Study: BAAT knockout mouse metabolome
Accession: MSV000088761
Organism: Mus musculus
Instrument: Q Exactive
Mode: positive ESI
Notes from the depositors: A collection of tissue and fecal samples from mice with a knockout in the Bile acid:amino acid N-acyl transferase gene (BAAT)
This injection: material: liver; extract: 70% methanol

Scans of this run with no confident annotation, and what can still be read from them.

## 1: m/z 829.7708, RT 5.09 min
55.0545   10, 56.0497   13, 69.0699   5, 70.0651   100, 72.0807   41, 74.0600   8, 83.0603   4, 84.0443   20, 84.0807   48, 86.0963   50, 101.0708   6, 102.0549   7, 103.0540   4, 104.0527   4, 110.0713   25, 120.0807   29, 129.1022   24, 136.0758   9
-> Small ions: 136.0758 C8H10NO+, 110.0713 C5H8N3+, 102.0549 C4H8NO2+, 101.0708 C4H9N2O+, 86.0963 C5H12N+, 84.0807 C5H10N+, 84.0443 C4H6NO+, 74.0600 C3H8NO+, 72.0807 C4H10N+, 70.0651 C4H8N+, 56.0497 C3H6N+, 55.0545 C4H7+. Possible markers: 110.0713 (histidine immonium), 86.0963 (leucine or isoleucine immonium), 84.0807 (lysine or pipecolate immonium). No formula scored well. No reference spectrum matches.

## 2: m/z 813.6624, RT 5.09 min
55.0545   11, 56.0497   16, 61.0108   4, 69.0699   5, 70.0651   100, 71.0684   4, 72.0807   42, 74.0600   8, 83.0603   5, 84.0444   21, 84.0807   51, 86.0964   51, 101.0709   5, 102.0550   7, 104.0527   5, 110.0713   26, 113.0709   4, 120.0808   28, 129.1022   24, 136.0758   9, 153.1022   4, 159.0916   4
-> Small ions: 136.0758 C8H10NO+, 110.0713 C5H8N3+, 102.0550 C4H8NO2+, 101.0709 C4H9N2O+, 86.0964 C5H12N+, 84.0807 C5H10N+, 84.0444 C4H6NO+, 74.0600 C3H8NO+, 72.0807 C4H10N+, 70.0651 C4H8N+, 56.0497 C3H6N+, 55.0545 C4H7+. Possible markers: 110.0713 (histidine immonium), 86.0964 (leucine or isoleucine immonium), 84.0807 (lysine or pipecolate immonium). No formula scored well. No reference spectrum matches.

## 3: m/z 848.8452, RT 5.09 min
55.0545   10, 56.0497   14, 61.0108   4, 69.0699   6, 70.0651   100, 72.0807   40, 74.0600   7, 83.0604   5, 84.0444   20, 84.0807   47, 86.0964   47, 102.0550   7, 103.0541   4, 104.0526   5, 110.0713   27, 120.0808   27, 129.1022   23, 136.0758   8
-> Small ions: 136.0758 C8H10NO+, 110.0713 C5H8N3+, 102.0550 C4H8NO2+, 86.0964 C5H12N+, 84.0807 C5H10N+, 84.0444 C4H6NO+, 74.0600 C3H8NO+, 72.0807 C4H10N+, 70.0651 C4H8N+, 69.0699 C5H9+, 56.0497 C3H6N+, 55.0545 C4H7+. Possible markers: 110.0713 (histidine immonium), 86.0964 (leucine or isoleucine immonium), 84.0807 (lysine or pipecolate immonium). No formula scored well. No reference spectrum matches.

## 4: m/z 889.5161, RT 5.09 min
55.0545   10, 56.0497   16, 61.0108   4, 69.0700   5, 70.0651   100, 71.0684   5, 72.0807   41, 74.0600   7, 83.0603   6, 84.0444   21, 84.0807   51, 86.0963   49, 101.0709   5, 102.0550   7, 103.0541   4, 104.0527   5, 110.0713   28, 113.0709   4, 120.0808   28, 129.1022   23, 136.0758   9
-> Tentatively CC(C)CC(N)C(=O)NC(CC(C)C)C(=O)NC(C(=O)NC(C(=O)NC(Cc1ccc(O)cc1)C(=O)N1CCCC1C(=O)NC(Cc1c[nH]c2ccccc12)C(=O)O)C(C)C)C(C)C or a related isomer (C47H68N8O9, [M+H]+). A better scan would help confirm this.
Peak formulas, by exact mass: 136.0758: C8H10NO+ | 113.0709: C5H9N2O+ | 110.0713: C5H8N3+ | 103.0541: C8H7+ | 102.0550: C4H8NO2+ | 101.0709: C4H9N2O+ | 86.0963: C5H12N+ | 84.0807: C5H10N+ | 84.0444: C4H6NO+ | 83.0603: C4H7N2+ | 74.0600: C3H8NO+ | 72.0807: C4H10N+ | 70.0651: C4H8N+ | 69.0700: C5H9+ | 56.0497: C3H6N+ | 55.0545: C4H7+
Chance of each structure for C47H68N8O9 [M+H]+: CC(C)CC(N)C(=O)NC(CC(C)C)C(=O)NC(C(=O)NC(C(=O)NC(Cc1ccc(O)cc1)C(=O)N1CCCC1C(=O)NC(Cc1c[nH]c2ccccc12)C(=O)O)C(C)C)C(C)C (0.54) | other (0.46)

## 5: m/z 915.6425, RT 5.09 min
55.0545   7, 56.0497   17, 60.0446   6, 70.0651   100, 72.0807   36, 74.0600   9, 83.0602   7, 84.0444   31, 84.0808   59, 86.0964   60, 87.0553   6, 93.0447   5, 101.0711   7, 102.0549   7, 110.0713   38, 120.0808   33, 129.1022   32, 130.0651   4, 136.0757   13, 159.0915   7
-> Small ions: 159.0915 C10H11N2+, 136.0757 C8H10NO+, 110.0713 C5H8N3+, 102.0549 C4H8NO2+, 101.0711 C4H9N2O+, 87.0553 C3H7N2O+, 86.0964 C5H12N+, 84.0808 C5H10N+, 84.0444 C4H6NO+, 83.0602 C4H7N2+, 74.0600 C3H8NO+, 72.0807 C4H10N+, 70.0651 C4H8N+, 60.0446 C2H6NO+, 56.0497 C3H6N+, 55.0545 C4H7+. Possible markers: 110.0713 (histidine immonium), 86.0964 (leucine or isoleucine immonium), 84.0808 (lysine or pipecolate immonium). No formula scored well. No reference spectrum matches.

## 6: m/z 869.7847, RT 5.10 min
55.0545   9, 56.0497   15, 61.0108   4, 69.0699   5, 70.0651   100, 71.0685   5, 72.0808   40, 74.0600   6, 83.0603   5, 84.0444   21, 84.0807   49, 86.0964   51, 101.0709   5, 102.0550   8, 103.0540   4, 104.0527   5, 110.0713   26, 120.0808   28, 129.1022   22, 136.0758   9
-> Small ions: 136.0758 C8H10NO+, 110.0713 C5H8N3+, 102.0550 C4H8NO2+, 101.0709 C4H9N2O+, 86.0964 C5H12N+, 84.0807 C5H10N+, 84.0444 C4H6NO+, 74.0600 C3H8NO+, 72.0808 C4H10N+, 70.0651 C4H8N+, 69.0699 C5H9+, 56.0497 C3H6N+, 55.0545 C4H7+. Possible markers: 110.0713 (histidine immonium), 86.0964 (leucine or isoleucine immonium), 84.0807 (lysine or pipecolate immonium). No formula scored well. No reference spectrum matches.

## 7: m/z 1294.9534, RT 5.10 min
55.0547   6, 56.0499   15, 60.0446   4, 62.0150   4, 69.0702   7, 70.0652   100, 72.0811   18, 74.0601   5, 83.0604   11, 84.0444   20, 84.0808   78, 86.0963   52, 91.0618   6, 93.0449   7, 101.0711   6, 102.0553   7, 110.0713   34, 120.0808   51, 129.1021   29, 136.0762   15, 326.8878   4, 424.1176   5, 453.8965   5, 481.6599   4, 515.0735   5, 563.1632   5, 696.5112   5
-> Small ions: 136.0762 C8H10NO+, 110.0713 C5H8N3+, 102.0553 C4H8NO2+, 101.0711 C4H9N2O+, 93.0449 C5H5N2+, 86.0963 C5H12N+, 84.0808 C5H10N+, 84.0444 C4H6NO+, 83.0604 C4H7N2+, 74.0601 C3H8NO+, 72.0811 C4H10N+, 70.0652 C4H8N+, 69.0702 C5H9+, 56.0499 C3H6N+, 55.0547 C4H7+. Possible markers: 136.0762 (tyrosine immonium), 110.0713 (histidine immonium), 86.0963 (leucine or isoleucine immonium). No formula scored well. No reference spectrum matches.

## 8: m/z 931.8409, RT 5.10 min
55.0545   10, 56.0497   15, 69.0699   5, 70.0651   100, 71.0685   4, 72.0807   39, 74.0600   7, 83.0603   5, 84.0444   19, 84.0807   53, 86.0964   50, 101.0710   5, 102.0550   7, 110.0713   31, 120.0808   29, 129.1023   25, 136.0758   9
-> Small ions: 136.0758 C8H10NO+, 110.0713 C5H8N3+, 102.0550 C4H8NO2+, 86.0964 C5H12N+, 84.0807 C5H10N+, 84.0444 C4H6NO+, 83.0603 C4H7N2+, 74.0600 C3H8NO+, 72.0807 C4H10N+, 70.0651 C4H8N+, 56.0497 C3H6N+, 55.0545 C4H7+. Possible markers: 110.0713 (histidine immonium), 86.0964 (leucine or isoleucine immonium), 84.0807 (lysine or pipecolate immonium). No formula scored well. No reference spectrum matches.

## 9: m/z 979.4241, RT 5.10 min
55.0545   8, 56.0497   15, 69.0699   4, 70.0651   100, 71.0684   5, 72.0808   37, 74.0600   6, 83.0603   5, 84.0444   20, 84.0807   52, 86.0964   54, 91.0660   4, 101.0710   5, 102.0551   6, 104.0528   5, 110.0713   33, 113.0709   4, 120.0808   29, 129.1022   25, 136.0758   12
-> Small ions: 136.0758 C8H10NO+, 110.0713 C5H8N3+, 102.0551 C4H8NO2+, 86.0964 C5H12N+, 84.0807 C5H10N+, 84.0444 C4H6NO+, 83.0603 C4H7N2+, 74.0600 C3H8NO+, 72.0808 C4H10N+, 70.0651 C4H8N+, 56.0497 C3H6N+, 55.0545 C4H7+. Possible markers: 110.0713 (histidine immonium), 86.0964 (leucine or isoleucine immonium), 84.0807 (lysine or pipecolate immonium). No formula scored well. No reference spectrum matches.

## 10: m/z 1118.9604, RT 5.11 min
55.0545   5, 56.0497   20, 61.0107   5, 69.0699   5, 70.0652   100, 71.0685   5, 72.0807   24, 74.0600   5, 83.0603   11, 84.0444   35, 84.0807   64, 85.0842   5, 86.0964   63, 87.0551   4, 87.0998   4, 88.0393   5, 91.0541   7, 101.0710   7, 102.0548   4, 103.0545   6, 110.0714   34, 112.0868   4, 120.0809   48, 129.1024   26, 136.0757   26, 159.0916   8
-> Small ions: 159.0916 C10H11N2+, 136.0757 C8H10NO+, 110.0714 C5H8N3+, 103.0545 C8H7+, 101.0710 C4H9N2O+, 91.0541 C7H7+, 88.0393 C3H6NO2+, 86.0964 C5H12N+, 84.0807 C5H10N+, 84.0444 C4H6NO+, 83.0603 C4H7N2+, 74.0600 C3H8NO+, 72.0807 C4H10N+, 70.0652 C4H8N+, 69.0699 C5H9+, 56.0497 C3H6N+, 55.0545 C4H7+. Possible markers: 136.0757 (tyrosine immonium), 110.0714 (histidine immonium), 86.0964 (leucine or isoleucine immonium). No formula scored well. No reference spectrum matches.

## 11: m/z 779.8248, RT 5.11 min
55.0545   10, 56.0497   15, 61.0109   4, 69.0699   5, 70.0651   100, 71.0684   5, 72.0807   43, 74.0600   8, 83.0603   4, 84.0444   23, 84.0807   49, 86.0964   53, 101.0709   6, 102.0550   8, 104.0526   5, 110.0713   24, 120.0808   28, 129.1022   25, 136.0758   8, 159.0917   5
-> Small ions: 136.0758 C8H10NO+, 110.0713 C5H8N3+, 102.0550 C4H8NO2+, 101.0709 C4H9N2O+, 86.0964 C5H12N+, 84.0807 C5H10N+, 84.0444 C4H6NO+, 74.0600 C3H8NO+, 72.0807 C4H10N+, 70.0651 C4H8N+, 69.0699 C5H9+, 56.0497 C3H6N+, 55.0545 C4H7+. Possible markers: 110.0713 (histidine immonium), 86.0964 (leucine or isoleucine immonium), 84.0807 (lysine or pipecolate immonium). No formula scored well. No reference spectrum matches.

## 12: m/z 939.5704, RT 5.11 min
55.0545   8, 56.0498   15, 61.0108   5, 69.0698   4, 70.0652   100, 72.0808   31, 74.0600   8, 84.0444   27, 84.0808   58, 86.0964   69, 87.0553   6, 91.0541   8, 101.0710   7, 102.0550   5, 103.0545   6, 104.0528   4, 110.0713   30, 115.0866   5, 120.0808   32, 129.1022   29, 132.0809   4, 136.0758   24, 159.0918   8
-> Small ions: 159.0918 C10H11N2+, 136.0758 C8H10NO+, 110.0713 C5H8N3+, 103.0545 C8H7+, 102.0550 C4H8NO2+, 101.0710 C4H9N2O+, 91.0541 C7H7+, 87.0553 C3H7N2O+, 86.0964 C5H12N+, 84.0808 C5H10N+, 84.0444 C4H6NO+, 74.0600 C3H8NO+, 72.0808 C4H10N+, 70.0652 C4H8N+, 56.0498 C3H6N+, 55.0545 C4H7+. Possible markers: 136.0758 (tyrosine immonium), 110.0713 (histidine immonium), 86.0964 (leucine or isoleucine immonium). No formula scored well. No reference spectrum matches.

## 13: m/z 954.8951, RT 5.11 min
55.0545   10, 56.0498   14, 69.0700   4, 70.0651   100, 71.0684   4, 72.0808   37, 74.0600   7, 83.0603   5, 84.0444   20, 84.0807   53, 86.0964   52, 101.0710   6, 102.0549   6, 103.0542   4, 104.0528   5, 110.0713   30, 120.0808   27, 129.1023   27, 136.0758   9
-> Small ions: 136.0758 C8H10NO+, 110.0713 C5H8N3+, 102.0549 C4H8NO2+, 101.0710 C4H9N2O+, 86.0964 C5H12N+, 84.0807 C5H10N+, 84.0444 C4H6NO+, 83.0603 C4H7N2+, 74.0600 C3H8NO+, 72.0808 C4H10N+, 70.0651 C4H8N+, 56.0498 C3H6N+, 55.0545 C4H7+. Possible markers: 110.0713 (histidine immonium), 86.0964 (leucine or isoleucine immonium), 84.0807 (lysine or pipecolate immonium). No formula scored well. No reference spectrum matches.

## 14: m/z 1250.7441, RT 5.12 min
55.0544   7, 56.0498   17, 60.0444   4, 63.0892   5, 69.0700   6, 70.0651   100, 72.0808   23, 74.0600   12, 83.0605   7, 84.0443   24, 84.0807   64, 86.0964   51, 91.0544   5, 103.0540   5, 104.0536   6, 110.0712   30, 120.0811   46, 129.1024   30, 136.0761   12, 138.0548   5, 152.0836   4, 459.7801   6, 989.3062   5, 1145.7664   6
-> Small ions: 138.0548 C7H8NO2+, 136.0761 C8H10NO+, 110.0712 C5H8N3+, 103.0540 C8H7+, 86.0964 C5H12N+, 84.0807 C5H10N+, 84.0443 C4H6NO+, 83.0605 C4H7N2+, 74.0600 C3H8NO+, 72.0808 C4H10N+, 70.0651 C4H8N+, 69.0700 C5H9+, 56.0498 C3H6N+, 55.0544 C4H7+. Possible markers: 110.0712 (histidine immonium), 86.0964 (leucine or isoleucine immonium), 84.0807 (lysine or pipecolate immonium). No formula scored well. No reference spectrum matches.

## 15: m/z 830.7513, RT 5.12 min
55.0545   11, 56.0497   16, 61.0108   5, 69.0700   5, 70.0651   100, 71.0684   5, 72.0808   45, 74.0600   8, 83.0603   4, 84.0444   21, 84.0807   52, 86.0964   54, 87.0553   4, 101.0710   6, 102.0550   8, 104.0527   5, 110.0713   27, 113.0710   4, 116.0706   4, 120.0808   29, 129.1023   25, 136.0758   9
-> Small ions: 136.0758 C8H10NO+, 110.0713 C5H8N3+, 102.0550 C4H8NO2+, 101.0710 C4H9N2O+, 86.0964 C5H12N+, 84.0807 C5H10N+, 84.0444 C4H6NO+, 74.0600 C3H8NO+, 72.0808 C4H10N+, 70.0651 C4H8N+, 69.0700 C5H9+, 56.0497 C3H6N+, 55.0545 C4H7+. Possible markers: 110.0713 (histidine immonium), 86.0964 (leucine or isoleucine immonium), 84.0807 (lysine or pipecolate immonium). No formula scored well. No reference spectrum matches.
